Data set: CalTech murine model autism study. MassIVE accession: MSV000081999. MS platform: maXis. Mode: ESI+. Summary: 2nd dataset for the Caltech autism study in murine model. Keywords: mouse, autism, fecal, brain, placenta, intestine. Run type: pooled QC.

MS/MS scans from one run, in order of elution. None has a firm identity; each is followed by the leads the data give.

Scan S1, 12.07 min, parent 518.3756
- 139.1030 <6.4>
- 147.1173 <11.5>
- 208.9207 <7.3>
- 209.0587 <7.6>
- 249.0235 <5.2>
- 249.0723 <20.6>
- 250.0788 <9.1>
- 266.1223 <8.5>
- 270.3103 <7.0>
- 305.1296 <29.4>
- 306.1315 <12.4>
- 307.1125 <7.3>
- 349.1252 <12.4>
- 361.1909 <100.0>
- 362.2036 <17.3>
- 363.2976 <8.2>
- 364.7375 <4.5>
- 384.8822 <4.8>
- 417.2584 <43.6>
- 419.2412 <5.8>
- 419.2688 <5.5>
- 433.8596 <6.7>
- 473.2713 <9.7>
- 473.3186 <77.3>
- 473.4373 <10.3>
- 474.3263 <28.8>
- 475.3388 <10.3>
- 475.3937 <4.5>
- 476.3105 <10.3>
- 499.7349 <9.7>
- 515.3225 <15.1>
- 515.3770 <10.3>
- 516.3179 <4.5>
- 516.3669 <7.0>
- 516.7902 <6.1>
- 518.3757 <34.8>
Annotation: Losses from the precursor: C2H7N to 473.3186.

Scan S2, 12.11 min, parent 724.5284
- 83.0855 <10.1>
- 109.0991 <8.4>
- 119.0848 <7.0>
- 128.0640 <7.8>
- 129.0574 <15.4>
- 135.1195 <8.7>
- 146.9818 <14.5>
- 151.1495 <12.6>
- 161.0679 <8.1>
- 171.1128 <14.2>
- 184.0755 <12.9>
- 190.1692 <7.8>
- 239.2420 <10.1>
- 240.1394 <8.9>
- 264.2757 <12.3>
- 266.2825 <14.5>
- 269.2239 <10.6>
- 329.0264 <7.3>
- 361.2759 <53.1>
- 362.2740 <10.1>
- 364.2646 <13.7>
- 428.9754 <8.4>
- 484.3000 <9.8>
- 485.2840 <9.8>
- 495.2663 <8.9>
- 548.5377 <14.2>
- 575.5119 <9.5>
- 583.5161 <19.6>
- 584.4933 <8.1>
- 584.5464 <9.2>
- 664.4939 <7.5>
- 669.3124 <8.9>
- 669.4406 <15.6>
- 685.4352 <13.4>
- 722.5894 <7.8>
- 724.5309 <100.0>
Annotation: Ion formula probably C41H75NO7P+.

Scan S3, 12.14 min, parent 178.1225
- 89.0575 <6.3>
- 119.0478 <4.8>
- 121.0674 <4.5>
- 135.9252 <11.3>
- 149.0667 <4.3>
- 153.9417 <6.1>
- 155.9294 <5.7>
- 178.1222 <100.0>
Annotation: Ion formula probably C11H16NO+.

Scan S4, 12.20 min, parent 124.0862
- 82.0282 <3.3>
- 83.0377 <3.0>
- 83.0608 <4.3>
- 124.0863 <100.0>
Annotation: Ion formula probably C6H10N3+.

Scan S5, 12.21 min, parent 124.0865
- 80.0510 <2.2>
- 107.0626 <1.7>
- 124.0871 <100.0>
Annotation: Ion formula C6H10N3+; adduct and structure open. This scan alone may not settle the call.

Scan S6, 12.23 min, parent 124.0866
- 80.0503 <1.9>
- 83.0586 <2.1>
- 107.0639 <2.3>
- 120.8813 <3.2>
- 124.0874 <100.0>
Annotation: Ion formula C6H10N3+; adduct and structure open.

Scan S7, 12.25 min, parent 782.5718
- 146.9812 <3.6>
- 184.0732 <100.0> C5H15NO4P+
- 185.0777 <5.9>
- 597.4898 <3.1>
- 721.4819 <3.7>
- 780.5535 <14.1>
- 782.5712 <33.3> precursor
Annotation: Ion formula probably C44H81NO8P+. Likely class: Glycerophospholipids. Estimated probability 0.70.

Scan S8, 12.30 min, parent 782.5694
- 146.9811 <8.2>
- 184.0722 <100.0> C5H15NO4P+
- 185.0768 <5.5>
- 575.5032 <5.7> C37H67O4+
- 597.4847 <9.2>
- 721.4734 <9.1>
- 722.4796 <5.2>
- 780.5499 <56.5>
- 782.5689 <70.9> precursor
Annotation: Ion formula probably C44H81NO8P+. Likely class: Glycerophospholipids. Estimated probability 0.70.

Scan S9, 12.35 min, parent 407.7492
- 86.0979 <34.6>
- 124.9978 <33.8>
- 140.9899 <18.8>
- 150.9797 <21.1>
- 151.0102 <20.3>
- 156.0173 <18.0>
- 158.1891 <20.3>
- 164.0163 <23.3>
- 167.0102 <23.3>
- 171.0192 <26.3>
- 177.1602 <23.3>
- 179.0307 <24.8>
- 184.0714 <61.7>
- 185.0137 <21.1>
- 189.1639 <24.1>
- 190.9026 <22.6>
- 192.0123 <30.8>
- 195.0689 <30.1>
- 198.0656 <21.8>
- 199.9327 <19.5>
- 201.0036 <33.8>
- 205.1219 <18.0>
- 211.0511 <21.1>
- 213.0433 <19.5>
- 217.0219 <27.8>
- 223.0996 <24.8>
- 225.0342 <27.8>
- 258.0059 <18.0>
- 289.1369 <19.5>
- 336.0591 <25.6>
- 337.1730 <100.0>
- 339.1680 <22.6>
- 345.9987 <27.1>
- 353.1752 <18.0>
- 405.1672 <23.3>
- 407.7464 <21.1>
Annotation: Not annotated.

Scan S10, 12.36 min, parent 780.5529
- 86.0960 <4.2> C5H12N+
- 146.9814 <31.3> C2H5NaO4P+
- 184.0728 <55.4>
- 185.0756 <3.1>
- 465.2397 <1.7>
- 575.5034 <8.4>
- 576.5104 <3.5>
- 597.4868 <24.4>
- 598.4899 <10.2>
- 721.4791 <22.8> C39H71NaO8P+ loss of C3H9N
- 722.4847 <8.0>
- 780.5534 <100.0> precursor
Annotation: Ion formula probably C42H80NNaO8P+. Likely class: Glycerophospholipids. Estimated probability 0.62.

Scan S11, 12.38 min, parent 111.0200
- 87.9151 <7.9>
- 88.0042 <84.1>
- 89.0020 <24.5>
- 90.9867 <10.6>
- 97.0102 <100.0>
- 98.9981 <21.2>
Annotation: Ion formula probably C2H8O3P+. This scan alone may not settle the call. Much of the strong signal is not assigned to this ion.

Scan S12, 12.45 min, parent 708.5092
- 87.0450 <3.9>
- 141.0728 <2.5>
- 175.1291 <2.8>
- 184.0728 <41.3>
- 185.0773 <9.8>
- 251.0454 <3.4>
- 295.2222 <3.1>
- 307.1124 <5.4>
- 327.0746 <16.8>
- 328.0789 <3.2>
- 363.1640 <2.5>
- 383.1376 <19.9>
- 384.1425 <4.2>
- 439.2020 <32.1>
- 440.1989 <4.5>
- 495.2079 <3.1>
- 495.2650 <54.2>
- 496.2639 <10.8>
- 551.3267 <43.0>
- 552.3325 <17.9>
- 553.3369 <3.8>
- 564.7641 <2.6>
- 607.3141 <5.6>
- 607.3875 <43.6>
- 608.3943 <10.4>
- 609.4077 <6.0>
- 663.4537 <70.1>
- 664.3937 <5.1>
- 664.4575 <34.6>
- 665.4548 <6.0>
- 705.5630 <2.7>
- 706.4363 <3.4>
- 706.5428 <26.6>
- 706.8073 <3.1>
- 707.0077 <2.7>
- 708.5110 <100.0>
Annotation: Losses from the precursor: C2H7N to 663.4537.

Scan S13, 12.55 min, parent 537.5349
- 281.2957 <15.1> C18H37N2+
- 282.2785 <100.0> C18H36NO+
- 283.2841 <16.6>
- 299.3063 <22.1> C18H39N2O+
- 537.5344 <57.2> precursor
Annotation: Tentatively N-[2-(hexadecanoylamino)ethyl]hexadecanamide, CCCCCCCCCCCCCCCC(=O)NCCNC(=O)CCCCCCCCCCCCCCC or a related isomer (C34H68N2O2, [M+H]+). Likely class: Fatty Acyls. Estimated probability 0.51.
Candidates for C34H68N2O2 [M+H]+, with the chance of each: N-[2-(hexadecanoylamino)ethyl]hexadecanamide, CCCCCCCCCCCCCCCC(=O)NCCNC(=O)CCCCCCCCCCCCCCC (0.49); something else (0.51)

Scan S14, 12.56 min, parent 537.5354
- 281.2959 <19.3> C18H37N2+
- 282.2784 <100.0> C18H36NO+
- 283.2834 <10.1>
- 299.3068 <23.9> C18H39N2O+
- 537.5366 <62.6> precursor
Annotation: Tentatively N-[2-(hexadecanoylamino)ethyl]hexadecanamide, CCCCCCCCCCCCCCCC(=O)NCCNC(=O)CCCCCCCCCCCCCCC or a related isomer (C34H68N2O2, [M+H]+). Likely class: Fatty Acyls. Estimated probability 0.51.
Candidates for C34H68N2O2 [M+H]+, with the chance of each: N-[2-(hexadecanoylamino)ethyl]hexadecanamide, CCCCCCCCCCCCCCCC(=O)NCCNC(=O)CCCCCCCCCCCCCCC (0.49); something else (0.51)

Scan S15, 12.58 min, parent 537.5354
- 281.2934 <16.4> C18H37N2+
- 282.2790 <100.0> C18H36NO+
- 283.2823 <27.1>
- 299.3067 <20.5> C18H39N2O+
- 300.3082 <4.1>
- 537.5358 <75.7> precursor
Annotation: Tentatively N-[2-(hexadecanoylamino)ethyl]hexadecanamide, CCCCCCCCCCCCCCCC(=O)NCCNC(=O)CCCCCCCCCCCCCCC or a related isomer (C34H68N2O2, [M+H]+). Likely class: Fatty Acyls. Estimated probability 0.51.
Candidates for C34H68N2O2 [M+H]+, with the chance of each: N-[2-(hexadecanoylamino)ethyl]hexadecanamide, CCCCCCCCCCCCCCCC(=O)NCCNC(=O)CCCCCCCCCCCCCCC (0.49); something else (0.51)
